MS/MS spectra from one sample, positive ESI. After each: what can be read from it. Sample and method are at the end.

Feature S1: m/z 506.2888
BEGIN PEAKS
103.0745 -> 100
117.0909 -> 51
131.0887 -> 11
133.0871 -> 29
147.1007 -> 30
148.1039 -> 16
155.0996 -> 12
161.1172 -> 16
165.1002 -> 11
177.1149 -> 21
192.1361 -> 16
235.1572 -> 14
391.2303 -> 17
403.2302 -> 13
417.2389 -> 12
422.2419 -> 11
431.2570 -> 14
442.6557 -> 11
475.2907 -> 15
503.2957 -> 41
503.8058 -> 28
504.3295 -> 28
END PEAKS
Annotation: Precursor loses C2H5NO2 to 431.2570. RT = 4.8 min

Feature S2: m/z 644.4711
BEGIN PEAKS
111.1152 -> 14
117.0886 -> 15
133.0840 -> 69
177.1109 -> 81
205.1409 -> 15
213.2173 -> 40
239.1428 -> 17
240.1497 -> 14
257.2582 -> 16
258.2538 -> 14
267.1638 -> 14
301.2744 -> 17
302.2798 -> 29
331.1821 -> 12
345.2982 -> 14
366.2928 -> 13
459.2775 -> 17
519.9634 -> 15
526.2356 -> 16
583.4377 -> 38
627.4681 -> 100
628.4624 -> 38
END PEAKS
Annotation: Low-mass fragments fit 111.1152 C8H15+. RT = 6.6 min

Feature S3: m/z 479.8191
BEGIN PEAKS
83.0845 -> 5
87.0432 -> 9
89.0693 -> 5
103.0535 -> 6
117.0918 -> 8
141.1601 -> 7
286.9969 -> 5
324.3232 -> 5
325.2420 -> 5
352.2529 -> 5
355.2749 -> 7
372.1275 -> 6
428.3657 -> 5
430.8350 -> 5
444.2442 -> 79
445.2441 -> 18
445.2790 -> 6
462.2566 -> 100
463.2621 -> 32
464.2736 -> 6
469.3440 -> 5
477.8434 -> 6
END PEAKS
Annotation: Low-mass fragments fit 89.0693 C3H9N2O+, 87.0432 C4H7O2+, 83.0845 C6H11+. RT = 7.2 min

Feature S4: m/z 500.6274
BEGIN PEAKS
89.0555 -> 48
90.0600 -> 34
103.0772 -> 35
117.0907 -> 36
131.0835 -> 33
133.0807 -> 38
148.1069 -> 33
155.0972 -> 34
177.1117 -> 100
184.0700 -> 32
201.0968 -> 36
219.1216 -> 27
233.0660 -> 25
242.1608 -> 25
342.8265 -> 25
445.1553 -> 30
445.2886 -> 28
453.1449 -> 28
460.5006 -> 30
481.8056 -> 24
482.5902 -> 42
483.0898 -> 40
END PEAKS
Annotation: Low-mass fragments fit 148.1069 C5H14N3O2+, 103.0772 C5H11O2+. RT = 4.8 min

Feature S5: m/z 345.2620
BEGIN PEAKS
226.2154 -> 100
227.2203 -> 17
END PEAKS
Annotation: Unassigned. RT = 4.5 min

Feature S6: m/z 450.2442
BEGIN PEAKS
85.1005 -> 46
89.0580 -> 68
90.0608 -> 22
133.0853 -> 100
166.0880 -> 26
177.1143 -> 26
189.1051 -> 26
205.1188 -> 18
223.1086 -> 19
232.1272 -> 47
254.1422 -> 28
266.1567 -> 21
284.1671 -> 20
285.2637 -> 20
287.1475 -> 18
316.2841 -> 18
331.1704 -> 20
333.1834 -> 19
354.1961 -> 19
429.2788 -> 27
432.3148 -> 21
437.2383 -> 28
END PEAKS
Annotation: Low-mass fragments fit 89.0580 C4H9O2+, 85.1005 C6H13+. Possible markers: 89.0580 (polyethylene glycol unit). RT = 7.1 min

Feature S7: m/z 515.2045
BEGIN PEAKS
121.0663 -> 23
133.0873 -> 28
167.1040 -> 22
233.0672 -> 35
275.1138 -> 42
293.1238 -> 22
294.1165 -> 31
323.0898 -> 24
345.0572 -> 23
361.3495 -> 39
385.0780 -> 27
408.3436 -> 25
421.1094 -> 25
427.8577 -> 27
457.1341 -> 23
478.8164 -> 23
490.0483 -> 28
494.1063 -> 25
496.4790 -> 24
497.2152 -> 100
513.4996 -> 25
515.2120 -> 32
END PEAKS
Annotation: No annotation. RT = 6.3 min

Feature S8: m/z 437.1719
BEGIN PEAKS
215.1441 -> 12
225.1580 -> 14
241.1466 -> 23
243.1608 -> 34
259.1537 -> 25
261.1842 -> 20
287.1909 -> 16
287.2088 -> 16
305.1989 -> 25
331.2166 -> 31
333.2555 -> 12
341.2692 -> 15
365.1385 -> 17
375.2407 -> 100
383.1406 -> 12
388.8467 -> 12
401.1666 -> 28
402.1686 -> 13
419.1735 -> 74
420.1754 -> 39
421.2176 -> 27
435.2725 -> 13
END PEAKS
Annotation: Precursor loses 3 H2O to 383.1406. RT = 6.1 min

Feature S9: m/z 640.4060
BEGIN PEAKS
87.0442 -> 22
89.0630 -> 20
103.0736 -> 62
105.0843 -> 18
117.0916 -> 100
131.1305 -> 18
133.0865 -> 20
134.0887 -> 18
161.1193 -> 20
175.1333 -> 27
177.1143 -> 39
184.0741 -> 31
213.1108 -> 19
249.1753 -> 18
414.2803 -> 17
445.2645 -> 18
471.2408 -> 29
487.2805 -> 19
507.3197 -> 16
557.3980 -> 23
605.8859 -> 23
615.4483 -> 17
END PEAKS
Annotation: Low-mass fragments fit 131.1305 C5H15N4+, 87.0442 C4H7O2+. RT = 5.9 min

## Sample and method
Sample origin: Homo sapiens
MS platform: maXis
Preparation in this study: Skin swabbed with moist swab (50% ethanol), extracted in ethanol-water 1:1, internal standards sulfadimethoxine and sulfachloropyridazine; reverse phase C18, ESI positive, maXis QTOF.
Sample: extract: ethanol-water 1:1; method: C18 reverse phase, ESI positive, maXis; material: facial skin swab; clinical group: healthy
Title: Shiseido skin samples
Keywords: skin, beauty products
